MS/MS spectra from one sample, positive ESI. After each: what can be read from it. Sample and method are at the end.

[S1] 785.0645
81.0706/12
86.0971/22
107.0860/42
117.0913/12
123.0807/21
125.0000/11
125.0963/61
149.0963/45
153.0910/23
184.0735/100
Fragments with one fitting formula: 149.0963 C10H13O+, 125.0963 C8H13O+, 123.0807 C8H11O+, 117.0913 C6H13O2+, 107.0860 C8H11+, 86.0971 C5H12N+, 81.0706 C6H9+. RT = 801 s

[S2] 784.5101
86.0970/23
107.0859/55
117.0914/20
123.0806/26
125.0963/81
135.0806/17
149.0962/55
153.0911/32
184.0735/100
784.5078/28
Probably PS 36:4, C42H74NO10P, as [M+H]+. RT = 802 s.
Assigned peaks: 86.0970 C5H12N+; 107.0859 C8H11+; 117.0914 C6H13O2+; 123.0806 C8H11O+; 125.0963 C8H13O+; 135.0806 C9H11O+; 149.0962 C10H13O+; 153.0911 C9H13O2+; 184.0735 C5H15NO4P+; 784.5078 precursor

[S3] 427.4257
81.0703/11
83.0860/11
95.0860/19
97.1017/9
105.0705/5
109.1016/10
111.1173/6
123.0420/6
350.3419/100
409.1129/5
Best ion formula, uncertain: C26H55N2O2+. RT = 811 s.
Assigned peaks: 81.0703 C6H9+; 83.0860 C6H11+; 95.0860 C7H11+; 97.1017 C7H13+; 105.0705 C8H9+; 109.1016 C8H13+; 111.1173 C8H15+; 350.3419 C23H44NO+ (loss of C3H11NO)

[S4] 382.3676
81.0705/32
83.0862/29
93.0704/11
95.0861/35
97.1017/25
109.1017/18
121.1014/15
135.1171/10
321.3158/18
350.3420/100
Probably NAE 22:1, C24H47NO2, as [M+H]+. RT = 812 s.
Assigned peaks: 81.0705 C6H9+; 83.0862 C6H11+; 93.0704 C7H9+; 95.0861 C7H11+; 97.1017 C7H13+; 109.1017 C8H13+; 121.1014 C9H13+; 135.1171 C10H15+; 321.3158 C22H41O+ (loss of C2H7NO); 350.3420 C23H44NO+ (loss of CH4O)

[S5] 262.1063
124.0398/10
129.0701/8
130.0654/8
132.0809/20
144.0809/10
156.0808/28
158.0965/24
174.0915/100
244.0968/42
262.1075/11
Ion C14H16NO4+, likely [M+H]+ of C14H15NO4; structure open. RT = 819 s.
Assigned peaks: 124.0398 C6H6NO2+ (loss of C8H10O2); 129.0701 C10H9+ (loss of C4H7NO4); 130.0654 C9H8N+ (loss of C5H8O4); 132.0809 C9H10N+ (loss of C5H6O4); 144.0809 C10H10N+ (loss of C4H6O4); 156.0808 C11H10N+ (loss of C3H6O4); 158.0965 C11H12N+ (loss of C3H4O4); 174.0915 C11H12NO+ (loss of C3H4O3); 244.0968 C14H14NO3+ (loss of H2O); 262.1075 precursor

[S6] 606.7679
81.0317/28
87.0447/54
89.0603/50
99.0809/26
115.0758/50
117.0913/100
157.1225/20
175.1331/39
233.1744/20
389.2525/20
Fragments with one fitting formula: 157.1225 C9H17O2+, 117.0913 C6H13O2+, 115.0758 C6H11O2+, 99.0809 C6H11O+, 89.0603 C4H9O2+, 87.0447 C4H7O2+. Commonly read as 89.0603 (polyethylene glycol unit), though other structures fit. RT = 823 s

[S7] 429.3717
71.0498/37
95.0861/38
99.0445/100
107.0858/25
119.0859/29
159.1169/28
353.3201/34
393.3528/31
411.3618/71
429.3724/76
Ion C29H49O2+, likely [M+H]+ of C29H48O2; structure open. Likely class: Steroids and steroid derivatives. RT = 826 s.
Assigned peaks: 71.0498 C4H7O+; 95.0861 C7H11+; 99.0445 C5H7O2+; 107.0858 C8H11+; 119.0859 C9H11+; 159.1169 C12H15+; 353.3201 C26H41+ (loss of C3H8O2); 393.3528 C29H45+ (loss of 2 H2O); 429.3724 precursor
Chance of each structure for C29H48O2 [M+H]+: 17% Stigmastane-3,6-dione, CCC(CCC(C)C1CCC2C3CC(=O)C4CC(=O)CCC4(C)C3CCC12C)C(C)C; 6% CCC(CCC(C)C1CCC2C3C(=O)C=C4CC(O)CCC4(C)C3CCC12C)C(C)C; 77% none of these

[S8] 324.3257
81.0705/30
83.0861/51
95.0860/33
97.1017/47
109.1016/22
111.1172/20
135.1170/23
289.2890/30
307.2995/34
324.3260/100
Probably FA 21:1 amide, C21H41NO, as [M+H]+. RT = 827 s.
Assigned peaks: 81.0705 C6H9+; 83.0861 C6H11+; 95.0860 C7H11+; 97.1017 C7H13+; 109.1016 C8H13+; 111.1172 C8H15+; 135.1170 C10H15+ (loss of C11H27NO); 289.2890 C21H37+ (loss of H2O + NH3); 307.2995 C21H39O+ (loss of NH3); 324.3260 precursor

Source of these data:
Instrument: Q Exactive
Study design: Streptomyces species, including clavulanic acid producers, were grown on solid media and extracted with methanol (M) or PBS. Extracts were compared by untargeted LC-MS/MS to link metabolites to biosynthetic gene clusters. Runs include overexpression and knockout strains versus wild type, several media, environmental samples, media controls and blanks.
Run type: blank
Project: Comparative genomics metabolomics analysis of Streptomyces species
